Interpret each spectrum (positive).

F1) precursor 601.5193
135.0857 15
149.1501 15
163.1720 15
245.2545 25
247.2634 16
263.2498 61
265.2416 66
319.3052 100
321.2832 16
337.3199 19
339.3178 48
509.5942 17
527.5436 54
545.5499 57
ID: Tentative composition C39H69O4+. This scan alone may not settle the call. Much of the strong signal is not assigned to this ion. RT 27.7 min.

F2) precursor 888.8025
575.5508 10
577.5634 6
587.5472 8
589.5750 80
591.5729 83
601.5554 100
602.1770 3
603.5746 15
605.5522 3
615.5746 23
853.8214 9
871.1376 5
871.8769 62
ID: Tentative composition C56H106NO6+. RT 28.1 min.
Fragment ions: 615.5746: C41H75O3+; 603.5746: C40H75O3+; 601.5554: C40H73O3+; 591.5729: C39H75O3+

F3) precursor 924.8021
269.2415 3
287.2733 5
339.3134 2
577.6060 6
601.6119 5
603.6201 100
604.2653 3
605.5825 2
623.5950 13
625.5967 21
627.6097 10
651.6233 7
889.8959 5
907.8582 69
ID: Ion formula C59H106NO6+; adduct and structure open. This scan alone may not settle the call. RT 27.7 min.

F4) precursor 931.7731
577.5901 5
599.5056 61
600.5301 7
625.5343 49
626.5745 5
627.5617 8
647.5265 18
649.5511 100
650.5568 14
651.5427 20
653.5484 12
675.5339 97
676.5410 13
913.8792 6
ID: Tentative composition C59H104NaO6+. Estimated probability 0.70. RT 28.0 min.
Fragment ions: 676.5410: C43H73NaO4+•; 675.5339: C43H72NaO4+; 653.5484: C41H74NaO4+; 647.5265: C40H71O6+; 625.5343: C43H70NaO+; 599.5056: C39H67O4+

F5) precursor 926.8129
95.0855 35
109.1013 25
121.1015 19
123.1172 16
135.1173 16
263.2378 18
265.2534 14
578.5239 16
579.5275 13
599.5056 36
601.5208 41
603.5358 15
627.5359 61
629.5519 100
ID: Tentative composition C59H108NO6+. RT 27.8 min.
Fragment ions: 629.5519: C41H73O4+; 627.5359: C41H71O4+; 603.5358: C39H71O4+; 601.5208: C39H69O4+; 599.5056: C39H67O4+; 265.2534: C18H33O+; 263.2378: C18H31O+; 135.1173: C10H15+; 123.1172: C9H15+; 121.1015: C9H13+; 109.1013: C8H13+; 95.0855: C7H11+

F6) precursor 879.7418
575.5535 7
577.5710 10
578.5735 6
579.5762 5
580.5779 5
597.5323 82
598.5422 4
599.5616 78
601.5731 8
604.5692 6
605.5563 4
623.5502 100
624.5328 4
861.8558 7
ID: Ion formula C55H100NaO6+; adduct and structure open. This scan alone may not settle the call. RT 27.8 min.

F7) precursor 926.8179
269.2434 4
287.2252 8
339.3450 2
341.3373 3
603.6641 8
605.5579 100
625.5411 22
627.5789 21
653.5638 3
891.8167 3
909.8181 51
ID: Ion formula C59H108NO6+; adduct and structure open. This scan alone may not settle the call. RT 28.1 min.

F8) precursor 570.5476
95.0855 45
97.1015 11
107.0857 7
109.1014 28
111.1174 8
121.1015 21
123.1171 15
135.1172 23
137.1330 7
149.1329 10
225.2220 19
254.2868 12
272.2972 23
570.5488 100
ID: Low-mass fragments fit 149.1329 C11H17+, 137.1330 C10H17+, 135.1172 C10H15+, 123.1171 C9H15+, 121.1015 C9H13+, 111.1174 C8H15+, 109.1014 C8H13+, 107.0857 C8H11+, 97.1015 C7H13+, 95.0855 C7H11+. Formula: undetermined. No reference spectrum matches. RT 27.6 min.

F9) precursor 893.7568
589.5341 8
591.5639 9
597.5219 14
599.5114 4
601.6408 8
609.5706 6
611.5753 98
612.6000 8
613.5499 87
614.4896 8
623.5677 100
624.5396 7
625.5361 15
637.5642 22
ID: Ion formula C56H102NaO6+; adduct and structure open. This scan alone may not settle the call. RT 28.0 min.

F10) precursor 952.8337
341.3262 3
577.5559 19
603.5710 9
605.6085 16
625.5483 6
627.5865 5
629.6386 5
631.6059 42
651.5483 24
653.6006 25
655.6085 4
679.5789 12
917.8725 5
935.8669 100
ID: Tentative composition C61H110NO6+. RT 28.1 min.

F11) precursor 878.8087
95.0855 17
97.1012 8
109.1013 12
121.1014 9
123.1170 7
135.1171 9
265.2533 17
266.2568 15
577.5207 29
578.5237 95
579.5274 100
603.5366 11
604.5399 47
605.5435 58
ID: Tentative composition C55H106NO6+. What was isolated is the M+2 isotope of that ion. RT 28.2 min.

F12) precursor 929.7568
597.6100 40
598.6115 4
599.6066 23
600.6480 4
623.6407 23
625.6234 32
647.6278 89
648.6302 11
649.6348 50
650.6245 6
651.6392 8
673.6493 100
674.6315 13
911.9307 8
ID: Ion formula C59H102NaO6+; adduct and structure open. This scan alone may not settle the call. RT 27.6 min.

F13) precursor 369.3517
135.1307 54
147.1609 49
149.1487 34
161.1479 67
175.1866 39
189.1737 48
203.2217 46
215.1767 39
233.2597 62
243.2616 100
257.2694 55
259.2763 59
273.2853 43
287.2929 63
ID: Tentative composition C27H45+. This scan alone may not settle the call. Much of the strong signal is not assigned to this ion. RT 27.9 min.

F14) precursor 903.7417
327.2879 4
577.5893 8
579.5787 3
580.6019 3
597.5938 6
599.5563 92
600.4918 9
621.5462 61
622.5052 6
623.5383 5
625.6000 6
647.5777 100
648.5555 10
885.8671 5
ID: C57H100NaO6+; most likely C57H100O6 as [M+Na]+. No structure assigned. This scan alone may not settle the call. Estimated probability 0.90. RT 27.6 min.
Fragment ions: 597.5938: C40H78NaO+

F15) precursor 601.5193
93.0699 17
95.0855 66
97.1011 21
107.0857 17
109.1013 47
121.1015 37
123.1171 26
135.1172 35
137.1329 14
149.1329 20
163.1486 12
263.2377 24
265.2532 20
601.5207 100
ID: Tentative composition C39H69O4+. Estimated probability 0.85. RT 27.7 min.
Fragment ions: 601.5207: precursor; 265.2532: C18H33O+; 263.2377: C18H31O+; 163.1486: C12H19+; 149.1329: C11H17+; 137.1329: C10H17+; 135.1172: C10H15+; 123.1171: C9H15+; 121.1015: C9H13+; 109.1013: C8H13+; 107.0857: C8H11+; 97.1011: C7H13+; 95.0855: C7H11+; 93.0699: C7H9+

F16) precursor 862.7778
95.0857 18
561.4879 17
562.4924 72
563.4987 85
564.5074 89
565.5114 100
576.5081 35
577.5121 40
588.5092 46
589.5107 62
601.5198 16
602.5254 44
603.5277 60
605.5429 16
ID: Tentative composition C54H102NO6+. What was isolated is the M+2 isotope of that ion. RT 27.6 min.

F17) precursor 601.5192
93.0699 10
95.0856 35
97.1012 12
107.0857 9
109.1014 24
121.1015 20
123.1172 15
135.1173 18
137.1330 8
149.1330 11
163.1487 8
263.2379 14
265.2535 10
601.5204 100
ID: Tentative composition C39H69O4+. Estimated probability 0.85. RT 27.9 min.
Fragment ions: 601.5204: precursor; 265.2535: C18H33O+; 263.2379: C18H31O+; 163.1487: C12H19+; 149.1330: C11H17+; 137.1330: C10H17+; 135.1173: C10H15+; 123.1172: C9H15+; 121.1015: C9H13+; 109.1014: C8H13+; 107.0857: C8H11+; 97.1012: C7H13+; 95.0856: C7H11+; 93.0699: C7H9+

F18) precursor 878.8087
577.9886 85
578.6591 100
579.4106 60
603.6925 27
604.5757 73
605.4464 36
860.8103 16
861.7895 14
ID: Tentative composition C55H106NO6+. What was isolated is the M+2 isotope of that ion. RT 28.2 min.

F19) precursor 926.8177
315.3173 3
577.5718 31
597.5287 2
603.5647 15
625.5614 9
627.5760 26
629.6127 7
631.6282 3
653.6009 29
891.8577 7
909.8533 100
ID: Ion formula C59H108NO6+; adduct and structure open. This scan alone may not settle the call. Much of the strong signal is not assigned to this ion. RT 28.0 min.

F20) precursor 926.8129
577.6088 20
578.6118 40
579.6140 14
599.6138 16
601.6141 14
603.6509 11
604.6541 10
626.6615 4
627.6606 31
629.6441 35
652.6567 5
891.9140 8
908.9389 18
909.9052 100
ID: Tentative composition C59H106NO6+. What was isolated is the M+2 isotope of that ion. RT 27.8 min.

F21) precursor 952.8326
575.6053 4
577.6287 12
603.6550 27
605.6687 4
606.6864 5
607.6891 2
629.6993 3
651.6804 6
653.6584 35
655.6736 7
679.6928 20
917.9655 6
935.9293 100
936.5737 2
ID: Tentative composition C61H110NO6+. This scan alone may not settle the call. Much of the strong signal is not assigned to this ion. RT 28.0 min.

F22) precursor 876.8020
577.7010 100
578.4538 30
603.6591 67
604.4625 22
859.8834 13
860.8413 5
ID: Tentative composition C55H106NO6+. This scan alone may not settle the call. Much of the strong signal is not assigned to this ion. RT 28.1 min.

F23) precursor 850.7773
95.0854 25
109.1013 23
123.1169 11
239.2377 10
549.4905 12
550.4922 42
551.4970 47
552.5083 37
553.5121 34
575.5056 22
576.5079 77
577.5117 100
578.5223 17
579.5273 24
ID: Ion formula C53H102NO6+; adduct and structure open. What was isolated is the M+2 isotope of that ion. RT 27.7 min.

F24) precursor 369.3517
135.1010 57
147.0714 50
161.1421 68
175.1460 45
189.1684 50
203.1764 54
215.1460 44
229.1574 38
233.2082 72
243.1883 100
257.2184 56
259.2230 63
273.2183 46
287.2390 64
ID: Tentative composition C27H45+. This scan alone may not settle the call. Much of the strong signal is not assigned to this ion. RT 28.0 min.

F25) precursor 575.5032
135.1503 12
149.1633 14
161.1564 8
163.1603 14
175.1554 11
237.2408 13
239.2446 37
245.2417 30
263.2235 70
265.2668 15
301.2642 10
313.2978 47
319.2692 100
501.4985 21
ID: Tentative composition C37H67O4+. RT 27.7 min.

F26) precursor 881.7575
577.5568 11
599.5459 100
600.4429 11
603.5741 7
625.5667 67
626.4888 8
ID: Ion formula C55H102NaO6+; adduct and structure open. This scan alone may not settle the call. RT 28.2 min.

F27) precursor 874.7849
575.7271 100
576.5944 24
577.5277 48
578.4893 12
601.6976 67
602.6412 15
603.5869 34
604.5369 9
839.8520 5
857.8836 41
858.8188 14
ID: Ion formula C55H104NO6+; adduct and structure open. This scan alone may not settle the call. RT 27.7 min.

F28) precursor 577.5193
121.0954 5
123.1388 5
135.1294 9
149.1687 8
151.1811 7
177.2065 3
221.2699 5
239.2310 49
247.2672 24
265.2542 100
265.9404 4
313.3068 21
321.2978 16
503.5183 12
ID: Tentative composition C37H69O4+. Estimated probability 0.77. RT 28.2 min.
Fragment ions: 503.5183: C35H67O+ loss of C2H2O3; 265.2542: C18H33O+

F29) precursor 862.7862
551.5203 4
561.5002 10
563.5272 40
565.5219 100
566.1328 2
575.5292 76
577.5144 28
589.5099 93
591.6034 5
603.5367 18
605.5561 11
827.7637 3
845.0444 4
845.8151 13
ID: Tentative composition C54H104NO6+. Estimated probability 0.79. RT 28.1 min.
Fragment ions: 603.5367: C39H71O4+; 589.5099: C37H67NO4+•; 575.5292: C37H69NO3+•; 565.5219: C36H69O4+

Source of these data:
Sample origin: Homo sapiens
Mass spectrometer: LTQ Velos ETD
Sample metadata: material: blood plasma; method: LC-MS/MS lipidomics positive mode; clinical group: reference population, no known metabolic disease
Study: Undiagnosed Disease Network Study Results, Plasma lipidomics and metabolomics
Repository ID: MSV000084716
